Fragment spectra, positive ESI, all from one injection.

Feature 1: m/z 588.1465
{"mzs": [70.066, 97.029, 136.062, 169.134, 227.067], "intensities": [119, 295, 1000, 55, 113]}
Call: Tentatively CC1(OP(=O)(O)OCC2OC(n3cnc4c(N)ncnc43)C(O)C2O)C(CO)OC(n2ccc(=O)[nH]c2=O)C1O or a related isomer (C20H26N7O12P, [M+H]+). Confidence 0.51. Observed at 318 s.

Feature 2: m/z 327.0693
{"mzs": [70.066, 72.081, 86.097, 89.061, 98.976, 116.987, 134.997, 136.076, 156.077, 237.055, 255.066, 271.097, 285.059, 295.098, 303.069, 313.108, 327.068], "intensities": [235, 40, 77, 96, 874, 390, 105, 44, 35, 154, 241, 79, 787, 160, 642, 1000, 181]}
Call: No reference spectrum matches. No formula scored well. Precursor loses C2H2O to 285.059. Low-mass fragments fit 86.097 C5H12N+. Observed at 314 s.

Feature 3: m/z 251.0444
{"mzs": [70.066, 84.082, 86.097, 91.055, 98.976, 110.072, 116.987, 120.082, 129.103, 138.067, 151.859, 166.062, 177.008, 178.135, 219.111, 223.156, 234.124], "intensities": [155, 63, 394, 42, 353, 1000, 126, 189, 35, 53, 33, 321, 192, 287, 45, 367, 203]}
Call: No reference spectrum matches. No formula scored well. Low-mass fragments fit 110.072 C5H8N3+, 86.097 C5H12N+. Possible markers: 110.072 (histidine immonium), 86.097 (leucine or isoleucine immonium). Observed at 321 s.

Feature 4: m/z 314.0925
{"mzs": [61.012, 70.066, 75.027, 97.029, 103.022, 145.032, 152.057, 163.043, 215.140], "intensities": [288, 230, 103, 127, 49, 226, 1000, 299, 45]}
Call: [M+H]+ of C11H15N5O4S, probably CSCC1OC(n2cnc3c(=O)[nH]c(N)nc32)C(O)C1O. Confidence 0.73. Observed at 312 s.
Structure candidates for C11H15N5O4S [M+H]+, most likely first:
CSCC1OC(n2cnc3c(=O)[nH]c(N)nc32)C(O)C1O, p=0.73
other, p=0.27

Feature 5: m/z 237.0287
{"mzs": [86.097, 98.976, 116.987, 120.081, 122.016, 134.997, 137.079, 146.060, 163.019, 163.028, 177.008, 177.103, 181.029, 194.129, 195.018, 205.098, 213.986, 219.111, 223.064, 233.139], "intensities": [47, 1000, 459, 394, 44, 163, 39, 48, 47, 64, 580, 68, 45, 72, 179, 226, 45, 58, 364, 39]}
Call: Likely calcium adduct ion: CaC7H12NO4Na+. This scan alone may not settle the call. Confidence 0.75. Observed at 313 s.

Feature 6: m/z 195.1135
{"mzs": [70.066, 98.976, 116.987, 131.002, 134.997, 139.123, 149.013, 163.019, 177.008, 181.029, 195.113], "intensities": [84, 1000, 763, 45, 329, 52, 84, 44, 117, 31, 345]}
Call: Best ion formula, uncertain: C10H15N2O2+. Some main peaks are unassigned, so the spectrum may be mixed. Observed at 318 s.

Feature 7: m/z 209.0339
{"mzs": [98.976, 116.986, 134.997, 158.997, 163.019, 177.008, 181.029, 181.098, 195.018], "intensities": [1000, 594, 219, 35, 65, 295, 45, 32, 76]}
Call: Likely calcium adduct ion: CaC5H13O6+. Confidence 0.86. Observed at 317 s.

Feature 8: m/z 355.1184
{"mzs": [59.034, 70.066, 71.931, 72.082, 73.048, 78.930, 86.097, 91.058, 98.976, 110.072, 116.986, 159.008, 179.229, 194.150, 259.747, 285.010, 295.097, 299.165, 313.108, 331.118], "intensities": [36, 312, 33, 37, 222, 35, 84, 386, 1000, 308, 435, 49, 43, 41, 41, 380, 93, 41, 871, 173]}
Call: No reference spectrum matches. No formula scored well. Precursor loses C2H2O to 313.108. Low-mass fragments fit 110.072 C5H8N3+, 86.097 C5H12N+. Possible markers: 110.072 (histidine immonium). Observed at 317 s.

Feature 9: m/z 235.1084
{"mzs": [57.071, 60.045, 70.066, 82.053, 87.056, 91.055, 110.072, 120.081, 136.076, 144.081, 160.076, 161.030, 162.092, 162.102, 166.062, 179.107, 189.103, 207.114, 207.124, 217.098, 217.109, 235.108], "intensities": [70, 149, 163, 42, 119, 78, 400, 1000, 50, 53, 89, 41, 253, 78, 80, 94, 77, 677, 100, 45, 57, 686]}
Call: Tentatively CYCLO(-PHE-SER), O=C1NC(Cc2ccccc2)C(=O)NC1CO or a related isomer (C12H14N2O3, [M+H]+). Confidence 0.59. Observed at 314 s.
Structure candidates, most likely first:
CYCLO(-PHE-SER), O=C1NC(Cc2ccccc2)C(=O)NC1CO as [M+H]+, p=0.59
Ser-phe, NC(CO)C(=O)NC(Cc1ccccc1)C(=O)O as [M+H-H2O]+, p=0.06
other, p=0.35

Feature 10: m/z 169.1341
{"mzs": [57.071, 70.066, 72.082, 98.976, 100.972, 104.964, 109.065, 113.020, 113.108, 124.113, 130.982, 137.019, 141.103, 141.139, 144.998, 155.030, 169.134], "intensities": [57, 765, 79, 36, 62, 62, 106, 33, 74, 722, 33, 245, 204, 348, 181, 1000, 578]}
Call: Best ion formula, uncertain: C9H17N2O+. Confidence 0.69. Observed at 319 s.

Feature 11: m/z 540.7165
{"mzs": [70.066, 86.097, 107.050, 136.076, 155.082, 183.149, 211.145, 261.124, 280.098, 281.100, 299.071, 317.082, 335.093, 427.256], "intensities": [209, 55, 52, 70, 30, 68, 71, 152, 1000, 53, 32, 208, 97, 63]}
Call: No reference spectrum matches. No formula scored well. Low-mass fragments fit 136.076 C8H10NO+, 107.050 C7H7O+, 86.097 C5H12N+. Observed at 311 s.

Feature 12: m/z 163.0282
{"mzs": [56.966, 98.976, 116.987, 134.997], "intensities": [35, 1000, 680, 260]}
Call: Likely inorganic or metal-containing ion. Confidence 0.80. Observed at 316 s.

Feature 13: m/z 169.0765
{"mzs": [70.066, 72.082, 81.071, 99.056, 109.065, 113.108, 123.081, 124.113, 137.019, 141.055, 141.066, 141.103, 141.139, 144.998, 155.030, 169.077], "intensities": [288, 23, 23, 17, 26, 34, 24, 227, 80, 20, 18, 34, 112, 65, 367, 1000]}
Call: Best ion formula, uncertain: C11H9N2+. This spectrum alone may not be enough to confirm it. Observed at 319 s.

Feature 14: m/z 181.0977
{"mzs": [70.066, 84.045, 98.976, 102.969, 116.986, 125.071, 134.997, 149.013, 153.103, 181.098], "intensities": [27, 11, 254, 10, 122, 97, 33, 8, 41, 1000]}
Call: Best ion formula, uncertain: C9H13N2O2+. May be an in-source fragment. Observed at 316 s.

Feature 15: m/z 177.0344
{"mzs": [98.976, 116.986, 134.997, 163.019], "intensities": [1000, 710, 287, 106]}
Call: Likely calcium adduct ion: CaC7H9N2O+. Confidence 0.73. Observed at 314 s.

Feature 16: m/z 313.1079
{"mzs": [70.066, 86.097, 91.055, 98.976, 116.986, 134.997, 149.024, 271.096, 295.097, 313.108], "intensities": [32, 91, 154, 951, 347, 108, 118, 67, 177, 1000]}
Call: Best ion formula, uncertain: C18H17O5+. This ion alone may not settle the call. Observed at 318 s.

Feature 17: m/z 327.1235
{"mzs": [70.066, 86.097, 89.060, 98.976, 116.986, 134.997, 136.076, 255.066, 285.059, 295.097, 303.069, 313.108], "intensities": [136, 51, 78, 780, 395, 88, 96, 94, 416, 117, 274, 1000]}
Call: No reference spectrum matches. No formula scored well. Precursor loses CH4O to 295.097. Low-mass fragments fit 136.076 C8H10NO+, 89.060 C4H9O2+, 86.097 C5H12N+. Observed at 321 s.

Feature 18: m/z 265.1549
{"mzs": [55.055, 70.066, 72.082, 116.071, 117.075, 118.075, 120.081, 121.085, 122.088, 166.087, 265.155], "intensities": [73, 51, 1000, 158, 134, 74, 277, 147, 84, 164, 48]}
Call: Likely Valylphenylalanine, CC(C)C(N)C(=O)NC(Cc1ccccc1)C(=O)O or a close isomer (C14H20N2O3, [M+H]+). Confidence 0.74. Observed at 313 s.
Structure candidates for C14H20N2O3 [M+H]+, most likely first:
Valylphenylalanine, CC(C)C(N)C(=O)NC(Cc1ccccc1)C(=O)O, p=0.74
other, p=0.26

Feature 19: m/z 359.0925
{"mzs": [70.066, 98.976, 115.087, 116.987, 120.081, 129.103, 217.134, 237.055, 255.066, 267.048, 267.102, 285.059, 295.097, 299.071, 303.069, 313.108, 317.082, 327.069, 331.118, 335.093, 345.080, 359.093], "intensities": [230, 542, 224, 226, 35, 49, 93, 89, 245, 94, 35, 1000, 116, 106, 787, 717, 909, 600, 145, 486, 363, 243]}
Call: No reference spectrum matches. No formula scored well. Precursor loses C2H2O to 317.082, C2H4O2 to 299.071. Low-mass fragments fit 115.087 C5H11N2O+. Observed at 318 s.

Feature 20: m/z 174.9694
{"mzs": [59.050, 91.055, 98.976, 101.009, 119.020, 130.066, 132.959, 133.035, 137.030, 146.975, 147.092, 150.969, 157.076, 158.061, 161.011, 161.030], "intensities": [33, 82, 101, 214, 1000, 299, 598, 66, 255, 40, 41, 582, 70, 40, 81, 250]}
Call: Likely iron adduct ion: FeC4H7O4+. Confidence 0.69. Observed at 322 s.

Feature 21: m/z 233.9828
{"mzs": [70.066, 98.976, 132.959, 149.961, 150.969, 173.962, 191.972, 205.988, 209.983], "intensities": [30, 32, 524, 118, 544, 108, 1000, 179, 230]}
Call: Likely inorganic or metal-containing ion. Confidence 0.80. Observed at 316 s.

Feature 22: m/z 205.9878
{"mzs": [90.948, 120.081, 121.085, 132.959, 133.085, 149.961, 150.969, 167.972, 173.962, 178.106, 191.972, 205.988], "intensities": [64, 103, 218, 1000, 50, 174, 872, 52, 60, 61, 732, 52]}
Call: Likely inorganic or metal-containing ion. Confidence 0.80. Observed at 317 s.

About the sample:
Source: Bacillus amyloliquefaciens
Acquired on: Q Exactive
Preparation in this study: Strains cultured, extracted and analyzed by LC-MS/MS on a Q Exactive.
Strain: GZYCT-4
Project: Tiny Earth JGI strains Batch 1
